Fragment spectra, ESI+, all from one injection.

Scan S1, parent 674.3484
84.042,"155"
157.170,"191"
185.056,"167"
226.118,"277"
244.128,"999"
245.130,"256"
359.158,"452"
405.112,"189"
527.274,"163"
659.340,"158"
By mass alone: 157.170 C9H21N2+. No formula scored well. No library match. Observed at 3.1 min.

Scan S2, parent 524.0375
225.005,"156"
233.069,"263"
293.089,"245"
319.072,"196"
329.065,"181"
346.061,"150"
361.079,"205" "C16H17N4O2S2+"
389.075,"999" "C17H17N4O3S2+"
390.076,"335"
407.086,"234"
Ion formula probably C19H18N5O7S3+. (p = 0.69). Observed at 4.8 min.
Ranked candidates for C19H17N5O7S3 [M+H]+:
Ceftiofur, CON=C(C(=O)NC1C(=O)N2C(C(=O)O)=C(CSC(=O)c3ccco3)CSC12)c1csc(N)n1 25%
something else 75%

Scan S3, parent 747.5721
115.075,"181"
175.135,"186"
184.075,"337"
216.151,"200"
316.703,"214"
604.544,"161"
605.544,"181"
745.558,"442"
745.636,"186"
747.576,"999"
No formula scored well. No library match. Observed at 12.8 min.

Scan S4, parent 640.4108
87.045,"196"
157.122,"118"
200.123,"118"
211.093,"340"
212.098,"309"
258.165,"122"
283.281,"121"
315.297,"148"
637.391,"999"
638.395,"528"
By mass alone: 87.045 C4H7O2+. No formula scored well. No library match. Observed at 9.5 min.

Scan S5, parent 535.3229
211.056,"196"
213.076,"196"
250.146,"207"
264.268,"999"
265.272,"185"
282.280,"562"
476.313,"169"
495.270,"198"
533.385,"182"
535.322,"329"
No formula scored well. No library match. Observed at 9.3 min.

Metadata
Organism listed for the study: Homo sapiens
MS platform: maXis
Preparation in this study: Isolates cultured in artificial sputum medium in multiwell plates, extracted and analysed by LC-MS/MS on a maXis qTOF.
Material: culture
Medium: artificial sputum medium
Data set: CF Strains ASM Media
Accession: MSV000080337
